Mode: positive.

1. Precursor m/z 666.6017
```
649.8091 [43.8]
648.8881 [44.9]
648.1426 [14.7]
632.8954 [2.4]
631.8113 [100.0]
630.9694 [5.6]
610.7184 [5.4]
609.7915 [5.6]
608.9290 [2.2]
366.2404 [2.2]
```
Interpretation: Ion formula C41H80NO5+; adduct and structure open. A better scan would help confirm this. Some main peaks are unassigned, so the spectrum may be mixed. Observed at 64.3 min.

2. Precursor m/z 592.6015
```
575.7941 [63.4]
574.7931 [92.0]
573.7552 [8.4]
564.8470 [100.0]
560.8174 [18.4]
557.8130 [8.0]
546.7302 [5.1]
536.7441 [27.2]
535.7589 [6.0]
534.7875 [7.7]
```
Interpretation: Ion formula C39H78NO2+; adduct and structure open. A better scan would help confirm this. Observed at 64.4 min.

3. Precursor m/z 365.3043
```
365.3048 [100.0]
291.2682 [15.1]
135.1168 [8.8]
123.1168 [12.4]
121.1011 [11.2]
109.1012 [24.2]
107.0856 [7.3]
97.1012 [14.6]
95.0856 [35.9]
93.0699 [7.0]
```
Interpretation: Tentatively the lipid MG 20:2 (C23H42O4, [M+H-H2O]+). Estimated probability 0.50. Observed at 64.5 min.
Peak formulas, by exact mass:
  93.0699: C7H9+
  95.0856: C7H11+
  97.1012: C7H13+
  107.0856: C8H11+
  109.1012: C8H13+
  121.1011: C9H13+
  123.1168: C9H15+
  135.1168: C10H15+
  291.2682: C20H35O+ (loss of C3H6O2)
  365.3048: C23H41O3+ (precursor)

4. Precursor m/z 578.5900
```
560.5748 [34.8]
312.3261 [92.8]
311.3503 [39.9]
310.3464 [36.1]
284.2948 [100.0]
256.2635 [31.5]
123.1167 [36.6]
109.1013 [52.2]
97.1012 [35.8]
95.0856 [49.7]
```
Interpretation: Low-mass fragments fit 123.1167 C9H15+, 109.1013 C8H13+, 97.1012 C7H13+, 95.0856 C7H11+. Observed at 64.5 min.

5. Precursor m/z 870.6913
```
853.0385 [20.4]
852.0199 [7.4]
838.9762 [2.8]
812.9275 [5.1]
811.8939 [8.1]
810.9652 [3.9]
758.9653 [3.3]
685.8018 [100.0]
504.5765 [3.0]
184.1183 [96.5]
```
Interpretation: Best ion formula, uncertain: C50H97NO8P+. A better scan would help confirm this. Some main peaks are unassigned, so the spectrum may be mixed. Observed at 64.5 min.

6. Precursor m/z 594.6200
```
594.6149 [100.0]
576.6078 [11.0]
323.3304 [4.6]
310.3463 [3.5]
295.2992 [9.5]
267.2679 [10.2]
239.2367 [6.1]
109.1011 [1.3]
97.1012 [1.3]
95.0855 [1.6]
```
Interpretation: Precursor loses H2O to 576.6078. Ranked ion formulas (unconfirmed): C39H80NO2+ (score 0.88, explains 94%). The first would be C39H79NO2 as [M+H]+. Assuming C39H80NO2+: fragment formulas: 576.6078 C39H78NO+, 323.3304 C22H43O+, 310.3463 C21H44N+, 295.2992 C20H39O+, 267.2679 C18H35O+, 239.2367 C16H31O+, 109.1011 C8H13+, 97.1012 C7H13+, 95.0855 C7H11+. Observed at 64.5 min.

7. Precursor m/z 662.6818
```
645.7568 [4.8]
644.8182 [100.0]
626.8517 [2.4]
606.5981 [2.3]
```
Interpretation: Reads as inorganic or metal-containing ion. A better scan would help confirm this. Estimated probability 0.78. Observed at 64.5 min.

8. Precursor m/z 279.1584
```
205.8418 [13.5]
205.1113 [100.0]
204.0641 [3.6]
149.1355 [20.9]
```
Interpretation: Best ion formula, uncertain: C16H23O4+. A better scan would help confirm this. Some main peaks are unassigned, so the spectrum may be mixed. Observed at 64.6 min.

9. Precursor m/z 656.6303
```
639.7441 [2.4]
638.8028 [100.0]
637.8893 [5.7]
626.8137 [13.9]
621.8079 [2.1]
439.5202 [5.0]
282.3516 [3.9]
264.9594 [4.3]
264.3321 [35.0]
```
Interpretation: Reads as inorganic or metal-containing ion. Estimated probability 0.80. Observed at 64.6 min.

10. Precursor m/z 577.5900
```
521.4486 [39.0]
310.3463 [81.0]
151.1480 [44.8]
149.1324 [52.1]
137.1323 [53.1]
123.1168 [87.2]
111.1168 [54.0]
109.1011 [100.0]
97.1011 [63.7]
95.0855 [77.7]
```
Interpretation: Ion C39H77O2+, likely [M+H]+ of C39H76O2; structure open. Estimated probability 0.80. Observed at 64.6 min.
Peak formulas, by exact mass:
  95.0855: C7H11+
  97.1011: C7H13+
  109.1011: C8H13+
  111.1168: C8H15+
  123.1168: C9H15+
  137.1323: C10H17+
  149.1324: C11H17+
  151.1480: C11H19+

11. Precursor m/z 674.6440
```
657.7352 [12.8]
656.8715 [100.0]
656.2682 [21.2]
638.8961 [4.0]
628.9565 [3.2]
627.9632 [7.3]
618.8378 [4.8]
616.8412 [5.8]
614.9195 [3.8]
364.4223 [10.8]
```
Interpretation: Ion formula C44H84NO3+; adduct and structure open. A better scan would help confirm this. Some main peaks are unassigned, so the spectrum may be mixed. Observed at 64.6 min.

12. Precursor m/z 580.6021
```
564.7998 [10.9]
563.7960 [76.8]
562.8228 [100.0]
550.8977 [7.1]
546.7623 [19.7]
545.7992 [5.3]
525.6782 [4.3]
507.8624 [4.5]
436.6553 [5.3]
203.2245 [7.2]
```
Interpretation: Best ion formula, uncertain: C38H78NO2+. A better scan would help confirm this. Observed at 64.7 min.

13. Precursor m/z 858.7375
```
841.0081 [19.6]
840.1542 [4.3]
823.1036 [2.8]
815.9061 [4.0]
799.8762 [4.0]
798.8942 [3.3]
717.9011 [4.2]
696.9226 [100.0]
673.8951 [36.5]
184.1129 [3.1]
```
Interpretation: Best ion formula, uncertain: C50H100NO9+. Some main peaks are unassigned, so the spectrum may be mixed. Observed at 64.8 min.

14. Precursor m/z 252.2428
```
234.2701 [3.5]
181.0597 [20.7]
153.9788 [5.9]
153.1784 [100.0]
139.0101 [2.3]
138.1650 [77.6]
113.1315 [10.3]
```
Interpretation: Ion formula C15H30N3+; adduct and structure open. A better scan would help confirm this. Some main peaks are unassigned, so the spectrum may be mixed. Observed at 64.8 min.

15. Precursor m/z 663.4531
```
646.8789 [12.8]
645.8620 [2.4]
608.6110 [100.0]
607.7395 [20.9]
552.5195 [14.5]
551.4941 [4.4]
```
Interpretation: Ion formula C42H64O4P+; adduct and structure open. A better scan would help confirm this. Some main peaks are unassigned, so the spectrum may be mixed. Observed at 64.8 min.

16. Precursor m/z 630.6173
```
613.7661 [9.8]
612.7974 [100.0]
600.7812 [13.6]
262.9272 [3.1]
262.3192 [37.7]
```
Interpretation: Ion formula C42H80NO2+; adduct and structure open. A better scan would help confirm this. Some main peaks are unassigned, so the spectrum may be mixed. Observed at 64.8 min.

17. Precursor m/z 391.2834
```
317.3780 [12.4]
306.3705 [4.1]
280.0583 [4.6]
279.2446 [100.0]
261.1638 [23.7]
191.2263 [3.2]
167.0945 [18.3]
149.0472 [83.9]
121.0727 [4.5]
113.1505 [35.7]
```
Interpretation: Ion formula C24H39O4+; adduct and structure open. A better scan would help confirm this. Some main peaks are unassigned, so the spectrum may be mixed. Observed at 64.8 min.

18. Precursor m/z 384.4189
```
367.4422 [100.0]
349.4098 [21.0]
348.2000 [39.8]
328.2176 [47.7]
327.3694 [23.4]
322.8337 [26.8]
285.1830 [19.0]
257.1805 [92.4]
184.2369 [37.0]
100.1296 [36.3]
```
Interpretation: Ion formula C25H54NO+; adduct and structure open. A better scan would help confirm this. Some main peaks are unassigned, so the spectrum may be mixed. Observed at 64.9 min.

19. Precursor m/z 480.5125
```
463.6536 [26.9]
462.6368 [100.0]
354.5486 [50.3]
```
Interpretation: Best ion formula, uncertain: C32H66NO+. A better scan would help confirm this. Observed at 64.9 min.

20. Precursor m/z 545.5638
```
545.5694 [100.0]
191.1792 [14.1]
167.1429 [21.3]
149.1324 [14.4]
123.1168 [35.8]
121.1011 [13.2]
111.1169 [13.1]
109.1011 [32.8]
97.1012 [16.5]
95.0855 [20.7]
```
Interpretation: Ranked ion formulas (unconfirmed): C38H73O+ (score 0.73, explains 96%). Assuming C38H73O+: assigned ions: 191.1792 C14H23+, 167.1429 C11H19O+, 149.1324 C11H17+, 123.1168 C9H15+, 121.1011 C9H13+, 111.1169 C8H15+, 109.1011 C8H13+, 97.1012 C7H13+, 95.0855 C7H11+. Observed at 64.9 min.

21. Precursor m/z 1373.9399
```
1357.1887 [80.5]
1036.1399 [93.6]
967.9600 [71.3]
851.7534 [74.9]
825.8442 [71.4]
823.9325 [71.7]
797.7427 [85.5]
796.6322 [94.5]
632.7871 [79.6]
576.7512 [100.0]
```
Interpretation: Best ion formula, uncertain: C75H139O17P2+. This ion alone may not settle the call. Some main peaks are unassigned, so the spectrum may be mixed. Observed at 65.0 min.

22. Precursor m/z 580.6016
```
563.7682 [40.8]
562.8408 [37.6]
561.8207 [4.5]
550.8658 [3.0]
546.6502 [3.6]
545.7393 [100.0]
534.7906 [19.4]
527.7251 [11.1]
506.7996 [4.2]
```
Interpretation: Ion formula C38H78NO2+; adduct and structure open. A better scan would help confirm this. Some main peaks are unassigned, so the spectrum may be mixed. Observed at 65.0 min.

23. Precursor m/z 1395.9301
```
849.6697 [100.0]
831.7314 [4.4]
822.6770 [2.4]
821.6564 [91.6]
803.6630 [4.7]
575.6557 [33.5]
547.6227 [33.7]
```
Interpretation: Best ion formula, uncertain: C75H138NaO17P2+. A better scan would help confirm this. Some main peaks are unassigned, so the spectrum may be mixed. Observed at 65.0 min.

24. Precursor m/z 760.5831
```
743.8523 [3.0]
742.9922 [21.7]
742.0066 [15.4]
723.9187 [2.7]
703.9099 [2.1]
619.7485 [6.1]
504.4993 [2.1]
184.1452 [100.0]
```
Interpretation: Best ion formula, uncertain: C42H83NO8P+. Estimated probability 0.90. Observed at 65.1 min.

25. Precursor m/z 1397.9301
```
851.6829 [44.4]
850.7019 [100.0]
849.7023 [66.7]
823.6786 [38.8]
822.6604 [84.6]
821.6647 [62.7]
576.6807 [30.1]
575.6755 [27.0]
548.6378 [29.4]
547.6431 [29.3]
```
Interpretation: Best ion formula, uncertain: C75H138NaO17P2+. What was isolated is the M+2 isotope of that ion. Observed at 65.1 min.

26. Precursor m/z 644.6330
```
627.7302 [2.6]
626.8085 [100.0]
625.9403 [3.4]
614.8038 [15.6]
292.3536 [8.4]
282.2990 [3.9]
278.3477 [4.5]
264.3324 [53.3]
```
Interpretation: Ion formula C43H82NO2+; adduct and structure open. A better scan would help confirm this. Some main peaks are unassigned, so the spectrum may be mixed. Observed at 65.1 min.

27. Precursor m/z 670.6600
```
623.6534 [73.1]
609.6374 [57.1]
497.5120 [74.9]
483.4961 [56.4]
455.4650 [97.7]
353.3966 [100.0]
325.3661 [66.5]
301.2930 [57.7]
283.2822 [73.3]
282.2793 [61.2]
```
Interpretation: No confident match or formula. Observed at 65.1 min.

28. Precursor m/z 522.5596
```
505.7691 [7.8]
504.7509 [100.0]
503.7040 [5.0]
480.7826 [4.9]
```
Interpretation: Ion formula C35H72NO+; adduct and structure open. A better scan would help confirm this. Observed at 65.1 min.

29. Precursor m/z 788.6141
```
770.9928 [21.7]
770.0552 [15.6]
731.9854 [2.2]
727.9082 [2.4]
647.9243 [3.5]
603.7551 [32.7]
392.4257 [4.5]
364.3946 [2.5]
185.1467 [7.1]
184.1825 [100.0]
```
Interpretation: Best ion formula, uncertain: C44H87NO8P+. Likely class: Glycerophospholipids. Estimated probability 0.59. Observed at 65.2 min.
Peak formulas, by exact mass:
  392.4257: C27H54N+

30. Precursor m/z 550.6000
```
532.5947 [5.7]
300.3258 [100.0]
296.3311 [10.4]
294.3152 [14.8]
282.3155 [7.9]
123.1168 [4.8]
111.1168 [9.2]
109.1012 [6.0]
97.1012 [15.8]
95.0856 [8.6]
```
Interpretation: Low-mass fragments fit 111.1168 C8H15+, 109.1012 C8H13+, 97.1012 C7H13+, 95.0856 C7H11+. Observed at 65.2 min.

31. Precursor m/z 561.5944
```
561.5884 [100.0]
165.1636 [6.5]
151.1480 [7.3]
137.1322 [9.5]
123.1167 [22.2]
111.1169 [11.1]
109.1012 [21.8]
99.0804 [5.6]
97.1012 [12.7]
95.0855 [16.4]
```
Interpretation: Low-mass fragments fit 165.1636 C12H21+, 151.1480 C11H19+, 137.1322 C10H17+, 123.1167 C9H15+, 111.1169 C8H15+, 109.1012 C8H13+, 97.1012 C7H13+, 95.0855 C7H11+. Ranked ion formulas (unconfirmed): C39H77O+ (score 0.39, explains 91%). Observed at 65.2 min.

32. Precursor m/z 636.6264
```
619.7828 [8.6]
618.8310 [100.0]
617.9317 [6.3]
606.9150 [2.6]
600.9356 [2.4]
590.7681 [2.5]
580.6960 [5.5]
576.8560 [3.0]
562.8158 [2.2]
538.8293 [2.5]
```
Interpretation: Best ion formula, uncertain: C41H82NO3+. A better scan would help confirm this. Observed at 65.2 min.

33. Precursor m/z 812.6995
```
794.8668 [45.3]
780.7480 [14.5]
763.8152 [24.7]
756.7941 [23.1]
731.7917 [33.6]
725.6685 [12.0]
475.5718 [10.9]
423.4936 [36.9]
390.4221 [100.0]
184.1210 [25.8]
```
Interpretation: Best ion formula, uncertain: C48H94NO8+. A better scan would help confirm this. Observed at 65.2 min.

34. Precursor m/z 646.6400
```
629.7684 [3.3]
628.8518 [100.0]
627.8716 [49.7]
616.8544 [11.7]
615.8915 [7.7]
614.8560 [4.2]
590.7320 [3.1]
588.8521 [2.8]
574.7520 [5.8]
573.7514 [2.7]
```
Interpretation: Reads as inorganic or metal-containing ion. Estimated probability 0.80. Observed at 65.2 min.

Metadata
Sample origin: Homo sapiens
Instrument: LTQ Orbitrap Velos
This injection: time: 24 h; material: primary human airway epithelial cells; method: lipidomics LC-MS/MS positive mode, HSS T3 column, LTQ Orbitrap Velos; treatment: mock infection
Dataset: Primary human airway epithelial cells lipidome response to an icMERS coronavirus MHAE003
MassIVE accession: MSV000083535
